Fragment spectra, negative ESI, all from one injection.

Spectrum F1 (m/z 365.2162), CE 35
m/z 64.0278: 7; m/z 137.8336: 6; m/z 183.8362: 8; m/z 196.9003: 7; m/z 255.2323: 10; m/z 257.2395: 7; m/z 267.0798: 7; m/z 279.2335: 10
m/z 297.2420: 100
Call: Candidate ion formulas, none certain: C21H33O3S-, score 0.36. The spectrum may be mixed. RT = 2.1 min

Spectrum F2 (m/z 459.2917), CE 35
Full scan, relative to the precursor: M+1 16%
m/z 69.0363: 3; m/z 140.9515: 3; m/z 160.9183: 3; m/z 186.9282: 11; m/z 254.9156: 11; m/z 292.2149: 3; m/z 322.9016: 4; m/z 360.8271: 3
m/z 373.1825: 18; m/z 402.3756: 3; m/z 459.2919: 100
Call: Composition C28H43O3S-; not identified further. This scan alone may not settle the call. RT = 2.2 min

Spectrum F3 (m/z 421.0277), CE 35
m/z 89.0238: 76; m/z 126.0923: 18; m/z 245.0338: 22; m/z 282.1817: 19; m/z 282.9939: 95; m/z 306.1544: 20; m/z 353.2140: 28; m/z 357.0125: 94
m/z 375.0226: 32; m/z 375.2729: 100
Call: Losses from the precursor: CH2O2 to 375.0226, CH2O2 + H2O to 357.0125. The spectrum may be mixed. RT = 2.0 min

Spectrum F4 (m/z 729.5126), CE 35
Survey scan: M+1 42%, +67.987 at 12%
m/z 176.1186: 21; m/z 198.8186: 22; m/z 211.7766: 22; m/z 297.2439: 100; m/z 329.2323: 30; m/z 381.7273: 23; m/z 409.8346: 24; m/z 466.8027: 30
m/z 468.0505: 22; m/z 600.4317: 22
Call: Candidate ion formulas, none certain: C40H73O11-, score 0.20; C47H69O6-, score 0.08. RT = 2.2 min

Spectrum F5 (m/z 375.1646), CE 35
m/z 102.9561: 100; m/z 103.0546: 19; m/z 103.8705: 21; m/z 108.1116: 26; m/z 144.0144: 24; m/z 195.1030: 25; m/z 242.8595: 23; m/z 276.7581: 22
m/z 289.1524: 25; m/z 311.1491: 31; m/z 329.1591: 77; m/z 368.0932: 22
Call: Tentative composition C17H27O9-. This scan alone may not settle the call. Some main peaks are unassigned, so the spectrum may be mixed. The spectrum may be mixed. RT = 2.2 min

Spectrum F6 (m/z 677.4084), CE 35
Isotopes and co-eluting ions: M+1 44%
m/z 103.0390: 17 (C4H7O3-); m/z 112.1289: 14; m/z 115.0397: 33 (C5H7O3-); m/z 131.0346: 16 (C5H7O4-); m/z 136.0612: 16; m/z 143.0342: 32 (C6H7O4-); m/z 145.0501: 16 (C6H9O4-); m/z 163.0606: 35 (C6H11O5-)
m/z 169.1226: 88 (C10H17O2-); m/z 189.9428: 14; m/z 197.1537: 35 (C12H21O2-); m/z 205.0708: 45 (C8H13O6-); m/z 248.0370: 13; m/z 271.9804: 13; m/z 317.8428: 16; m/z 325.1824: 23
m/z 339.1986: 23 (C15H31O8-); m/z 479.2481: 100 (C22H39O11- (C12H22O2 lost)); m/z 507.2798: 34 (C24H43O11- (C10H18O2 lost)); m/z 511.8411: 17; m/z 645.5524: 15; m/z 677.4087: 80 (C34H61O13- precursor)
Call: [M-H]- of C34H62O13; a weak lead is CCCCCCCCCC(CC(=O)OC(CCCCCCC)CC(=O)O)OC1OC(C)C(O)C(O)C1OC1OC(C)C(O)C(O)C1O or something close to it. RT = 2.0 min.
Structure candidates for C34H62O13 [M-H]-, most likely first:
  CCCCCCCCCC(CC(=O)O)OC(=O)CC(CCCCCCC)OC1OC(C)C(O)C(O)C1OC1OC(C)C(O)C(O)C1O (0.21)
  CCCCCCCCCC(CC(=O)OC(CCCCCCC)CC(=O)O)OC1OC(C)C(O)C(O)C1OC1OC(C)C(O)C(O)C1O (0.05)
  none of these (0.74)

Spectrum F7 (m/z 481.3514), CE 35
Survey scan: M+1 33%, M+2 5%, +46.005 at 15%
m/z 91.8662: 6; m/z 123.0808: 12 (C8H11O-); m/z 136.0521: 21; m/z 138.0793: 6; m/z 151.0757: 100 (C9H11O2-); m/z 193.0571: 6; m/z 419.3516: 43 (C27H47O3- (CH2O3 lost)); m/z 437.3616: 26 (C27H49O4- (CO2 lost))
m/z 439.2500: 8; m/z 481.3524: 11 (C28H49O6- precursor)
Call: Ion C28H49O6-, likely [M-H]- of C28H50O6; structure open. RT = 2.2 min

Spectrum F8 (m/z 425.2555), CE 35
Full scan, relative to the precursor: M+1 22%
m/z 96.9594: 15 (HO4S-); m/z 201.1003: 3; m/z 207.2115: 3 (C15H27-); m/z 218.2009: 3; m/z 329.3794: 3; m/z 340.2018: 3; m/z 379.1785: 4; m/z 411.1939: 3
m/z 425.2557: 100 (C20H41O7S- precursor)
Call: Ion C20H41O7S-, likely [M-H]- of C20H42O7S; structure open. This scan alone may not settle the call. RT = 2.0 min.
Structure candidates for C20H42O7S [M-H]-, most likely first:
  2-[2-(2-tetradecoxyethoxy)ethoxy]ethyl hydrogen sulfate, CCCCCCCCCCCCCCOCCOCCOCCOS(=O)(=O)O (0.30)
  [2-(2-hydroxyethoxy)-3-octoxydecyl] hydrogen sulfate, CCCCCCCCOC(CCCCCCC)C(COS(=O)(=O)O)OCCO (0.05)
  1,1,1-triethoxytetradecan-2-yl hydrogen sulfate, CCCCCCCCCCCCC(OS(=O)(=O)O)C(OCC)(OCC)OCC (0.04)
  1,1,2-triethoxytetradecyl hydrogen sulfate, CCCCCCCCCCCCC(OCC)C(OCC)(OCC)OS(=O)(=O)O (0.03)
  1,1,2-triethoxytetradecan-2-yl hydrogen sulfate, CCCCCCCCCCCCC(OCC)(OS(=O)(=O)O)C(OCC)OCC (0.03)
  none of these (0.55)

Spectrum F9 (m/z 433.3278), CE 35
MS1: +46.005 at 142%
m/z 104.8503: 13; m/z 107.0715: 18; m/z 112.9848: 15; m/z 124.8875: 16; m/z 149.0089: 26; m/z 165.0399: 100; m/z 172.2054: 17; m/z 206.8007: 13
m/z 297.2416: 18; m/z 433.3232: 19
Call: Tentative composition C27H45O4-. This scan alone may not settle the call. Some main peaks are unassigned, so the spectrum may be mixed. RT = 2.2 min

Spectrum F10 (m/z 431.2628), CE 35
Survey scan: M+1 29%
m/z 96.9598: 28; m/z 100.9331: 32; m/z 112.9849: 55; m/z 122.1598: 24; m/z 158.9771: 24; m/z 295.2261: 63 (C18H31O3- (C4H8O5 lost)); m/z 311.1673: 87 (C13H27O8- (C9H12 lost)); m/z 317.2084: 23 (C20H29O3- (C2H10O5 lost))
m/z 340.1620: 20; m/z 363.2135: 100 (C21H31O5- (CH8O3 lost))
Call: Tentative composition C22H39O8-. This ion alone may not settle the call. RT = 1.9 min

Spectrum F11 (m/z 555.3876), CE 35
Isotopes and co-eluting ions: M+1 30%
m/z 83.0790: 6; m/z 103.0368: 6; m/z 155.1068: 12 (C9H15O2-); m/z 171.1022: 7 (C9H15O3-); m/z 176.8677: 6; m/z 181.1221: 9 (C11H17O2-); m/z 197.9720: 6; m/z 199.1321: 7 (C11H19O3-)
m/z 217.1068: 7 (C10H17O5-); m/z 225.1120: 12 (C12H17O4-); m/z 243.1229: 9 (C12H19O5-); m/z 255.2316: 22 (C16H31O2-); m/z 281.2473: 25 (C18H33O2-); m/z 398.6991: 6; m/z 400.7929: 6; m/z 464.9762: 8
m/z 555.3882: 100 (C31H55O8- precursor)
Call: Tentative composition C31H55O8-. RT = 2.3 min

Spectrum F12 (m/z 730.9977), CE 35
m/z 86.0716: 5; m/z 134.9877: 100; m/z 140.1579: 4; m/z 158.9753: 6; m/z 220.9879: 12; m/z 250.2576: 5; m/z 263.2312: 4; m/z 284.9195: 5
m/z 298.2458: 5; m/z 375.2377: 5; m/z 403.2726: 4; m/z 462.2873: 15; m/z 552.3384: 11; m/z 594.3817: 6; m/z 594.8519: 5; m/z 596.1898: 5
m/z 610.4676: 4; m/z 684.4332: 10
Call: Candidate ion formulas, none certain: C16H21N4O25P2-, score 0.22. The spectrum may be mixed. RT = 2.2 min

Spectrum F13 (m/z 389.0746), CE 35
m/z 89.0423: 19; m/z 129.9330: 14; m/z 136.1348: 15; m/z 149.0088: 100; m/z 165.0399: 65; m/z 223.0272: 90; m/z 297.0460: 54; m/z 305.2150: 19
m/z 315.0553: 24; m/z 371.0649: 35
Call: Candidate ion formulas, none certain: C17H17N4O3S2-, score 0.18; C16H13N4O8-, score 0.12; C12H21O12S-, score 0.09. Losses from the precursor: H2O to 371.0649. The spectrum may be mixed. RT = 1.9 min

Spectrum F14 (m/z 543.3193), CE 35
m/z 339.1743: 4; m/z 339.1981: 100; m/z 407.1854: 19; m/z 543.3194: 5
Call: Candidate ion formulas, none certain: C32H47O5S-, score 0.09. The spectrum may be mixed. RT = 2.0 min

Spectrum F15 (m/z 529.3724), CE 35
m/z 155.1069: 20 (C9H15O2-); m/z 158.9747: 16; m/z 179.2126: 16; m/z 217.1081: 16 (C10H17O5-); m/z 221.2761: 14; m/z 255.2318: 31 (C16H31O2-); m/z 273.1331: 26 (C13H21O6-); m/z 342.8355: 13
m/z 369.2995: 35 (C22H41O4- (C7H12O4 lost)); m/z 385.0601: 14; m/z 397.1575: 13; m/z 485.4825: 16; m/z 529.3726: 100 (C29H53O8- precursor)
Call: Ion C29H53O8-, likely [M-H]- of C29H54O8; structure open. This scan alone may not settle the call. RT = 2.2 min

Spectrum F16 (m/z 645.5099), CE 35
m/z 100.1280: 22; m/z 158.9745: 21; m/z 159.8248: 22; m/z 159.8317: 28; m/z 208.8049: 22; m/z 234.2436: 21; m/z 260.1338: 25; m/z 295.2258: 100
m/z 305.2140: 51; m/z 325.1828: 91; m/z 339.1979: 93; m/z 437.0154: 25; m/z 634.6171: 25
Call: Candidate ion formulas, none certain: C40H69O6-, score 0.61. Top candidate: [M-H]- of C40H70O6. Under C40H69O6-: peaks explained: 339.1979 C22H27O3-, 325.1828 C21H25O3-, 305.2140 C19H29O3-, 295.2258 C18H31O3-. The spectrum may be mixed. RT = 2.0 min

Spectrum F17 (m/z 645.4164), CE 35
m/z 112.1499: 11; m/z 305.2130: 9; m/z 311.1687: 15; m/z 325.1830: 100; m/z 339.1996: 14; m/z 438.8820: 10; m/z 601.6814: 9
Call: Candidate ion formulas, none certain: C34H61O11-, score 0.12. RT = 1.9 min

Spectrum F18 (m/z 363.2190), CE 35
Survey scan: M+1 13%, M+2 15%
m/z 130.9824: 3; m/z 255.2316: 100 (C16H31O2- (C2H4O3S lost)); m/z 295.2265: 25 (C18H31O3- (H4O2S lost)); m/z 363.2195: 62 (C18H35O5S- precursor)
Call: Tentative composition C18H35O5S-. This scan alone may not settle the call. RT = 2.1 min.
Structure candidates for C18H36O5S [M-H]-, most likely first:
  2-hexadecanoyloxyethanesulfonic acid, CCCCCCCCCCCCCCCC(=O)OCCS(=O)(=O)O (0.22)
  1-hydroxyethylsulfonyl hexadecanoate, CCCCCCCCCCCCCCCC(=O)OS(=O)(=O)C(C)O (0.04)
  none of these (0.74)

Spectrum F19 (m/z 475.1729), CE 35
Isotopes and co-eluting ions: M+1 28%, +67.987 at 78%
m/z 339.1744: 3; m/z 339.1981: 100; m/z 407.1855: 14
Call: Candidate ion formulas, none certain: C28H27O7-, score 0.14. RT = 2.0 min

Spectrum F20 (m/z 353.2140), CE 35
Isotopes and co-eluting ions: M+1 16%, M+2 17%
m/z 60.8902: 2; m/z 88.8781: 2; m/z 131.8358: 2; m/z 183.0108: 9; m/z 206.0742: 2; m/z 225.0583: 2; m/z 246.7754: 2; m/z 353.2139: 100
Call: Tentative composition C20H33O3S-. This scan alone may not settle the call. RT = 2.1 min

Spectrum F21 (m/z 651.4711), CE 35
m/z 96.1286: 16; m/z 112.9848: 25; m/z 124.8417: 18; m/z 174.9553: 26 (C3N2O5P-); m/z 194.0723: 18; m/z 220.1460: 18; m/z 221.1540: 20 (C14H21O2-); m/z 281.0616: 18
m/z 319.2296: 88; m/z 366.0991: 19; m/z 399.7964: 19; m/z 429.3086: 22; m/z 571.3779: 18; m/z 594.4017: 100
Call: A weak lead: SM 27:0;O2, C32H67N2O6P, [M+HCOO]-. This scan alone may not settle the call. The spectrum may be mixed. RT = 2.2 min

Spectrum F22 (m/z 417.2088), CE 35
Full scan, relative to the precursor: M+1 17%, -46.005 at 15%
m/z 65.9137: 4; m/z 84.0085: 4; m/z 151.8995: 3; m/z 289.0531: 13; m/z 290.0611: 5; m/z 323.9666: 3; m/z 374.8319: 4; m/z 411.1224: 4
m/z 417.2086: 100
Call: Tentative composition C24H33O4S-. This scan alone may not settle the call. RT = 2.0 min

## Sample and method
Organism: Homo sapiens
MS platform: Obitrap ID-X Tribrid
Run details: time: 2-10 days (fresh, pre-placement); decomposition stage: Fresh; material: tibial bone; clinical group: deceased body donor; method: HILIC, negative ESI, metabolomics
Data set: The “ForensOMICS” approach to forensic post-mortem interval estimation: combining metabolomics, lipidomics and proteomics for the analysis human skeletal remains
